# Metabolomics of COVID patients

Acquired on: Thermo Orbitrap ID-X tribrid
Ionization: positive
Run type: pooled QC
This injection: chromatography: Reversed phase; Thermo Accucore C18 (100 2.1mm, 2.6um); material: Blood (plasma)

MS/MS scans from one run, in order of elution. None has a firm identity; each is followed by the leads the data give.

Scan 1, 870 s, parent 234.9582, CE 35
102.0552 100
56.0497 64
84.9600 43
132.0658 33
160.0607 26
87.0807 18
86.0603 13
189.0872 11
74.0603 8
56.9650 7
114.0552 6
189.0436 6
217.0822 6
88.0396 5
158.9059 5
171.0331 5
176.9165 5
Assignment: Formula: undetermined. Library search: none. The spectrum may be mixed.

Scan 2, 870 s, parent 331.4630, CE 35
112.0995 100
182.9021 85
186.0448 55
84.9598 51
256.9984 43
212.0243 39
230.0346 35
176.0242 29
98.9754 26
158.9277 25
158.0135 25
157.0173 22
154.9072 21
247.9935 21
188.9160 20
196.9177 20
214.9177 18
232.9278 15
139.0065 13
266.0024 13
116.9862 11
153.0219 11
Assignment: Formula: undetermined. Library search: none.

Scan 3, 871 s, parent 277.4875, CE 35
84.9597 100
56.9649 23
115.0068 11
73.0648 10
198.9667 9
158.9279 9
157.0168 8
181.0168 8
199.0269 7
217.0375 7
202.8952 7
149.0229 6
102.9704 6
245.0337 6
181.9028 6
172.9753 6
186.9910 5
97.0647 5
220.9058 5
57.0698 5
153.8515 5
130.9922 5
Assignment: Fragments with one fitting formula: 73.0648 C4H9O+. Formula: undetermined. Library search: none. The spectrum may be mixed.

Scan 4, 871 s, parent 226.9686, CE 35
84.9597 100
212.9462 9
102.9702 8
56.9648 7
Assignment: Reads as inorganic or metal-containing ion. The spectrum may be mixed.

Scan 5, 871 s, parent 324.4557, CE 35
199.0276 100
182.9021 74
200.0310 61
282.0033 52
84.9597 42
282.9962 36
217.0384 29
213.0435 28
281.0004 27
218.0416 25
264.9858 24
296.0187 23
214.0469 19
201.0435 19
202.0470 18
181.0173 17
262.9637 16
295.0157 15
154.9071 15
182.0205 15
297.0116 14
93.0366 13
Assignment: Formula: undetermined. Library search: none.

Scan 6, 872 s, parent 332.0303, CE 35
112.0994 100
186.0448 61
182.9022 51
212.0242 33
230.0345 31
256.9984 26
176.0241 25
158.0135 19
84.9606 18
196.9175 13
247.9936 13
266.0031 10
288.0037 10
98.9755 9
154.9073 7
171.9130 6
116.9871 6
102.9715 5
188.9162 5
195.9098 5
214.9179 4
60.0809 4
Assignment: Probably not a sample metabolite as such: iron adduct ion, FeC7H19N3O6Cl+.

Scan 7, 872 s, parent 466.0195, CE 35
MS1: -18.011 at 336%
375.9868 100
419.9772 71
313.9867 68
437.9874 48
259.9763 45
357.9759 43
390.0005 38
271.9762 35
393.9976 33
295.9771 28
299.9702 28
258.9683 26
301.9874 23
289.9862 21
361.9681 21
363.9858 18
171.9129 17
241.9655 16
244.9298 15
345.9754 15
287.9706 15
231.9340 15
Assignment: Reads as inorganic or metal-containing ion.

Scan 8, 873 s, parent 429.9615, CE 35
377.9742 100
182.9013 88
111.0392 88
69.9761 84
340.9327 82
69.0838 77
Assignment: Reads as inorganic or metal-containing ion.

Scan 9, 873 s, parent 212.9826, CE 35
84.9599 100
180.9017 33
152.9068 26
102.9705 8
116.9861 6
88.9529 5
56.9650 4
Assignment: Reads as inorganic or metal-containing ion. The spectrum may be mixed.

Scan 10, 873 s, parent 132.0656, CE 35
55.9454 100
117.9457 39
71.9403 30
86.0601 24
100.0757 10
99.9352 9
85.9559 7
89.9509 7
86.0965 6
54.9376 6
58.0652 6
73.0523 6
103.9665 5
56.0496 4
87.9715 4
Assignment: Ion formula probably C5H10NO3+. Possibly formed in the source. Some main peaks are unassigned, so the spectrum may be mixed. The spectrum may be mixed.

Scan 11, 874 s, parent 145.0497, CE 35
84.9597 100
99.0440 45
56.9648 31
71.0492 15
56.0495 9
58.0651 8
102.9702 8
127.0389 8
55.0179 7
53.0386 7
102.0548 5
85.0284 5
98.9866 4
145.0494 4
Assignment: The ion is C6H9O4+. Some main peaks are unassigned, so the spectrum may be mixed. The spectrum may be mixed.

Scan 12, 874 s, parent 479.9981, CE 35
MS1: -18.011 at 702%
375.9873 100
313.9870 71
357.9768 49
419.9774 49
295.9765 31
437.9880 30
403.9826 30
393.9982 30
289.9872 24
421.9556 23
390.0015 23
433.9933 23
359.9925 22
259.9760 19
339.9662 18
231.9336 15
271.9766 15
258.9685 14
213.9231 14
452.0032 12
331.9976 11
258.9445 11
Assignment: Reads as inorganic or metal-containing ion.

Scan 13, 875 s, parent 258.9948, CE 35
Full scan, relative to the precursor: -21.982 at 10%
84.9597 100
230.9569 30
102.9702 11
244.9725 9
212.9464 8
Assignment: Reads as inorganic or metal-containing ion.

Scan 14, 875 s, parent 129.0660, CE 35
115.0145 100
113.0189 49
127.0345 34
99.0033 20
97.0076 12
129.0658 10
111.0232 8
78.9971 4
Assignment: Ion formula probably C5H9N2O2+. Another ion of the same compound would help confirm this. Some main peaks are unassigned, so the spectrum may be mixed. The spectrum may be mixed.

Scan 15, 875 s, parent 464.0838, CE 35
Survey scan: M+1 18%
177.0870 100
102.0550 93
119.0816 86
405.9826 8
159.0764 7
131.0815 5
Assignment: Fragments with one fitting formula: 159.0764 C6H11N2O3+, 119.0816 C4H11N2O2+, 102.0550 C4H8NO2+. Formula: undetermined. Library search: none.

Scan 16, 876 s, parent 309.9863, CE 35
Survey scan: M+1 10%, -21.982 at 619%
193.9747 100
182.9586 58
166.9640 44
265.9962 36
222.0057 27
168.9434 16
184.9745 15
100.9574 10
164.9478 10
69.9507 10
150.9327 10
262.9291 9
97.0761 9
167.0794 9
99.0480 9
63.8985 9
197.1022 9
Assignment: Reads as inorganic or metal-containing ion.

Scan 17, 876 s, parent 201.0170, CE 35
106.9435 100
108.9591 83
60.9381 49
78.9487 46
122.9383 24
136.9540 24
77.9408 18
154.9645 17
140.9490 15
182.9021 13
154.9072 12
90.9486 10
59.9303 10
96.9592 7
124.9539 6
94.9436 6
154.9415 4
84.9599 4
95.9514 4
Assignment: Reads as inorganic or metal-containing ion.

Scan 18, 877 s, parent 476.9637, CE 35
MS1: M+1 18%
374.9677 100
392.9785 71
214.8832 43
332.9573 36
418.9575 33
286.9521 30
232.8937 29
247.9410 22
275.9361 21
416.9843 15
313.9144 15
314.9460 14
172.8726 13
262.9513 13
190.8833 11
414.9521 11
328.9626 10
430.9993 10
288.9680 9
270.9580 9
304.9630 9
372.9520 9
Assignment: Reads as inorganic or metal-containing ion.

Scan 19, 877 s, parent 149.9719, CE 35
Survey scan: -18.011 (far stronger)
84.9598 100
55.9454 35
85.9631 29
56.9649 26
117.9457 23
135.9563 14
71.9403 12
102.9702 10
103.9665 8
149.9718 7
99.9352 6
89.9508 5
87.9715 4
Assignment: Reads as inorganic or metal-containing ion.

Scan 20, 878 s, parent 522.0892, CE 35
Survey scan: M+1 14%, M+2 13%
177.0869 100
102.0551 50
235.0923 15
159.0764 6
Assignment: Fragments with one fitting formula: 159.0764 C6H11N2O3+, 102.0551 C4H8NO2+. Candidate ion formulas, none certain: C14H26N3O14P2+ (score 0.40, explains 100%). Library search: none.

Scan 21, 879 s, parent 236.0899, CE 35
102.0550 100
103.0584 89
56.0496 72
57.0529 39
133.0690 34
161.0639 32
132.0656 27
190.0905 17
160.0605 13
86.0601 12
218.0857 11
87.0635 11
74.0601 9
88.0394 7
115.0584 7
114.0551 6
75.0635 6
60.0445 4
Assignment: Fragments with one fitting formula: 160.0605 C6H10NO4+, 132.0656 C5H10NO3+, 114.0551 C5H8NO2+, 102.0550 C4H8NO2+, 88.0394 C3H6NO2+, 86.0601 C4H8NO+, 74.0601 C3H8NO+, 56.0496 C3H6N+. Formula: undetermined. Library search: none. The spectrum may be mixed.

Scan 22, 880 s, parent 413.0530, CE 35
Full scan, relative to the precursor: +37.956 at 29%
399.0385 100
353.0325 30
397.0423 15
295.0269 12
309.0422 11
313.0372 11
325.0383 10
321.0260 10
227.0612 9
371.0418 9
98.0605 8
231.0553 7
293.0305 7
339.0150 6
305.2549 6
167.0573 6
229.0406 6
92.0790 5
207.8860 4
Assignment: Mass differences fit C2H4O2 to 353.0325. Fragments with one fitting formula: 98.0605 C5H8NO+. Formula: undetermined. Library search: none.
